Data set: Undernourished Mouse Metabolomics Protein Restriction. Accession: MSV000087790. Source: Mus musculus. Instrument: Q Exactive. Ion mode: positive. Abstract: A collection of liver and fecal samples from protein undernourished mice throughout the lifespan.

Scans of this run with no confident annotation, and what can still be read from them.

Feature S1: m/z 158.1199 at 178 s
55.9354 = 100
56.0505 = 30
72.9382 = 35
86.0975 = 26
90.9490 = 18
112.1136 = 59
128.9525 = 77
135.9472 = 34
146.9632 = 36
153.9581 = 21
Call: Mass differences fit CH2O2 to 112.1136. No formula scored well. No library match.

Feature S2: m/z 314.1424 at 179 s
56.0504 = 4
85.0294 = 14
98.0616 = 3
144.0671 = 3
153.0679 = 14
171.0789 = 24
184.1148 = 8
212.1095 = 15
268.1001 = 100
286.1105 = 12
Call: Mass differences fit C2H4 to 286.1105, C2H6O to 268.1001. Candidate ion formulas, none certain: C15H24NO4S+, score 0.40. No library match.

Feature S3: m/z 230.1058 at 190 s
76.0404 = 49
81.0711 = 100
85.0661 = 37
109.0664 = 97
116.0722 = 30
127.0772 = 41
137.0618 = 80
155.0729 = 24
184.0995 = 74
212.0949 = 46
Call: Mass differences fit H2O to 212.0949, CH2O2 to 184.0995, C2H5NO2 to 155.0729. No formula scored well. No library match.

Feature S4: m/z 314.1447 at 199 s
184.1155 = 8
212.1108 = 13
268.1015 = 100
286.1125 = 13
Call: Mass differences fit C2H4 to 286.1125, C2H6O to 268.1015. No formula scored well. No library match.

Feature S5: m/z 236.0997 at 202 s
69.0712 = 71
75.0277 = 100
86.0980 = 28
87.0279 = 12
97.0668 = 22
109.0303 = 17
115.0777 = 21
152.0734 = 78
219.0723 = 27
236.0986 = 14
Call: Mass differences fit NH3 to 219.0723. No formula scored well. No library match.

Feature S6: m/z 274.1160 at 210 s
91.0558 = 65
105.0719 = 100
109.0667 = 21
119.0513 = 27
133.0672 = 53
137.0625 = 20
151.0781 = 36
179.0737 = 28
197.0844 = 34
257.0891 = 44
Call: Ion formula probably C12H17N3NaO3+. This ion alone may not settle the call. Much of the strong signal is not assigned to this ion.

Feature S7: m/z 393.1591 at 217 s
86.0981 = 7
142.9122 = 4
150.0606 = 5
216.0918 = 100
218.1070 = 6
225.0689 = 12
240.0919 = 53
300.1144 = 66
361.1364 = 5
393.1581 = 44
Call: Candidate ion formulas, none certain: C18H25N4O4S+, score 0.10. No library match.

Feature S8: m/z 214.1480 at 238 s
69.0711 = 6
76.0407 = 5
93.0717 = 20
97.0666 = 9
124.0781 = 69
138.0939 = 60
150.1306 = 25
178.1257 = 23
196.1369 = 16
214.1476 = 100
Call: Mass differences fit H2O to 196.1369, 2 H2O to 178.1257. No formula scored well. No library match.

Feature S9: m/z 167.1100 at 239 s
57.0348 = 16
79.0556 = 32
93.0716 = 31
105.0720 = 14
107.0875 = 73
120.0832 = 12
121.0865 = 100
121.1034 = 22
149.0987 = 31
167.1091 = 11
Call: Mass differences fit H2O to 149.0987, CH2O2 to 121.1034. No formula scored well. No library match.

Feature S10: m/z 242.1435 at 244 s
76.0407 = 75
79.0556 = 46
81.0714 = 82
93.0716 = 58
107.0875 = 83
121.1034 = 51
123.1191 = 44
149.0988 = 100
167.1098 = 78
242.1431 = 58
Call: No formula scored well. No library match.

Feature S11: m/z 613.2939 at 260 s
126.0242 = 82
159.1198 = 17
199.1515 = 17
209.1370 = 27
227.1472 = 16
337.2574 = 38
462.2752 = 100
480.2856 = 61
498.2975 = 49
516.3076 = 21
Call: No formula scored well. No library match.

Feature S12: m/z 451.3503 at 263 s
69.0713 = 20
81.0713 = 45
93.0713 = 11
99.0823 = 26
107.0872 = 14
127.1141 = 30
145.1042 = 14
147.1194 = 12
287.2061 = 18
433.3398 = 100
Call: Ion formula probably C24H48N2NaO4+.

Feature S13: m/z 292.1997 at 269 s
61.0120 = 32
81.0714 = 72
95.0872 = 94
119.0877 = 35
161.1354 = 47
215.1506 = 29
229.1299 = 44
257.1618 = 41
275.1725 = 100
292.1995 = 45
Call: Mass differences fit NH3 to 275.1725, H2O + NH3 to 257.1618. No formula scored well. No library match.

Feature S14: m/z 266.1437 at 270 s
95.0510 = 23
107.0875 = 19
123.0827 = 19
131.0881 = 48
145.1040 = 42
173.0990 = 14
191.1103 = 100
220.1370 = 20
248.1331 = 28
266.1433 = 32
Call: Mass differences fit H2O to 248.1331, CH2O2 to 220.1370. No formula scored well. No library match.

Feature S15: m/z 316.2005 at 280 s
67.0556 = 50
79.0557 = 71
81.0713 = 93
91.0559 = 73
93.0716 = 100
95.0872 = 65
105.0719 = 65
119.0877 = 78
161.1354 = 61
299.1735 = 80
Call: Mass differences fit NH3 to 299.1735. No formula scored well. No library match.

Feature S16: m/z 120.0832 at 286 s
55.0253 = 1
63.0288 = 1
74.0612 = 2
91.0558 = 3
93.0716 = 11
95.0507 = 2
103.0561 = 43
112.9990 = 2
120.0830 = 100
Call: Mass differences fit NH3 to 103.0561, HCN to 93.0716. No formula scored well. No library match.

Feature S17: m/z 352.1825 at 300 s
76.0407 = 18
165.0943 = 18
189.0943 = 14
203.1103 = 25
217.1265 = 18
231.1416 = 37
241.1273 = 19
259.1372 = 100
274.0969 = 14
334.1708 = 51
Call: Mass differences fit H2O to 334.1708. Candidate ion formulas, none certain: C21H23FN3O+, score 0.98. The first would be C21H22FN3O as [M+H]+. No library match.

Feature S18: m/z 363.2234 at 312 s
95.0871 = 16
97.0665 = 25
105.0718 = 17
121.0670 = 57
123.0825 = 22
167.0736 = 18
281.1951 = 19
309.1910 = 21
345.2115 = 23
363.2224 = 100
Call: Mass differences fit H2O to 345.2115, 3 H2O to 309.1910. No formula scored well. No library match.

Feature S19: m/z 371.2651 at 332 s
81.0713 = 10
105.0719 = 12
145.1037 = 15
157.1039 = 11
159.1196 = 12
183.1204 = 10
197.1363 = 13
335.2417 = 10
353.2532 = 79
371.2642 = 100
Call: Mass differences fit H2O to 353.2532. Candidate ion formulas, none certain: C18H35N4O4+, score 0.30. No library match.

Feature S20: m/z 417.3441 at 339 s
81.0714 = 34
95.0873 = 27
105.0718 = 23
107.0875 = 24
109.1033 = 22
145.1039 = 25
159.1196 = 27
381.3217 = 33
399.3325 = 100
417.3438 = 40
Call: Mass differences fit H2O to 399.3325, 2 H2O to 381.3217. No formula scored well. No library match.

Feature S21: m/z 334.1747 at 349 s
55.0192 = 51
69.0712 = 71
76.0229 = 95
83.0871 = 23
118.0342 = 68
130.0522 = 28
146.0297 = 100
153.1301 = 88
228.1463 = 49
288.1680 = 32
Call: Mass differences fit CH2O2 to 288.1680. No formula scored well. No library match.

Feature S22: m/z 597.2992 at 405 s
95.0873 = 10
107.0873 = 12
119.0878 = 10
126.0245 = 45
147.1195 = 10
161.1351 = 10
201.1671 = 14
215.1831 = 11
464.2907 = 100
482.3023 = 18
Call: Candidate ion formulas, none certain: C33H45N2O6S+, score 0.16. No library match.

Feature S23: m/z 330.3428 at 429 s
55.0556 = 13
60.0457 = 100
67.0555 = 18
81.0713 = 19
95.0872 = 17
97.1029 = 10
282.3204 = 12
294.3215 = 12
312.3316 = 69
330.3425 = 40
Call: Mass differences fit H2O to 312.3316, 2 H2O to 294.3215. No formula scored well. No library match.

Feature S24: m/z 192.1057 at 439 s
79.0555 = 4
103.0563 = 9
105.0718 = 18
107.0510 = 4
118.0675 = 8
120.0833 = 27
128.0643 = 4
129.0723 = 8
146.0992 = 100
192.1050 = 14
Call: Mass differences fit CH2O2 to 146.0992. Candidate ion formulas, none certain: C8H18NO2S+, score 0.10. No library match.

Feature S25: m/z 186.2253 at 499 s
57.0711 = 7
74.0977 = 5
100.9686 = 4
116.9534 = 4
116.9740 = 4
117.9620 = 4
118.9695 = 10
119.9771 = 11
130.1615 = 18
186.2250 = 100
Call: Mass differences fit C4H8 to 130.1615. No formula scored well. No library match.

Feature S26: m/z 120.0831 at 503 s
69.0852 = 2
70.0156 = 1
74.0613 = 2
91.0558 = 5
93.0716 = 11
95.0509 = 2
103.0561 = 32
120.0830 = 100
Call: Mass differences fit NH3 to 103.0561, HCN to 93.0716. No formula scored well. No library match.

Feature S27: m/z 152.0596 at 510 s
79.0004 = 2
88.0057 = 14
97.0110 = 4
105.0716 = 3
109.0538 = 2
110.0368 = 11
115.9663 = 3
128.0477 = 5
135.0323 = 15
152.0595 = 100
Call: Mass differences fit NH3 to 135.0323, HNCO to 109.0538. No formula scored well. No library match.

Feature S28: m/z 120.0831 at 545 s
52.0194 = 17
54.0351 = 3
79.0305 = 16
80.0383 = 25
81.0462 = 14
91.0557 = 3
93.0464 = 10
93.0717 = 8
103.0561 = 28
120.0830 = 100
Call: Mass differences fit NH3 to 103.0561, HCN to 93.0717, C5H8 to 52.0194. No formula scored well. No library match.

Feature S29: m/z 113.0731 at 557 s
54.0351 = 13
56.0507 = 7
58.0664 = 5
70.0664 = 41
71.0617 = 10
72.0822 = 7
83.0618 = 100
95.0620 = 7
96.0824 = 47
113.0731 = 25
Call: Mass differences fit CH2O to 83.0618, HNCO to 70.0664. No formula scored well. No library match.

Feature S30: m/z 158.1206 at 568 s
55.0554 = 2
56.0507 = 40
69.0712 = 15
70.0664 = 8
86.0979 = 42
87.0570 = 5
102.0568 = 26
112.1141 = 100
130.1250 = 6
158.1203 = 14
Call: Mass differences fit CH2O2 to 112.1141, C4H8 to 102.0568. No formula scored well. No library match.

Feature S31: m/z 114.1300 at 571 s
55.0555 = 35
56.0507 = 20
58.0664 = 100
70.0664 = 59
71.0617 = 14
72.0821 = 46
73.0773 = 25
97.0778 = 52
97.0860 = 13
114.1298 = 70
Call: Mass differences fit C3H6 to 72.0821, C4H8 to 58.0664, C3H9N to 55.0555. No formula scored well. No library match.

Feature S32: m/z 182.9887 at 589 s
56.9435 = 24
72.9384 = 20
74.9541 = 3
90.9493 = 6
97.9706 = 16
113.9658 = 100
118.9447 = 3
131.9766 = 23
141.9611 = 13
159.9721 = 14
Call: Reads as inorganic or metal-containing ion. Estimated probability 0.80.

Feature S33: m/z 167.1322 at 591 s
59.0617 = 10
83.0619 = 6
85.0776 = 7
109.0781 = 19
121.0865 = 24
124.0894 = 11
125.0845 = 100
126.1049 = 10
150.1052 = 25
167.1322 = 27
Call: Mass differences fit NH3 to 150.1052, C3H6 to 125.0845. No formula scored well. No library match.

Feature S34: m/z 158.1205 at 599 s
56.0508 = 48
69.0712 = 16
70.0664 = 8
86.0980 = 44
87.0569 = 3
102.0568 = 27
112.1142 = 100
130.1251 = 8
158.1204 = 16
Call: Mass differences fit CH2O2 to 112.1142, C4H8 to 102.0568. No formula scored well. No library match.
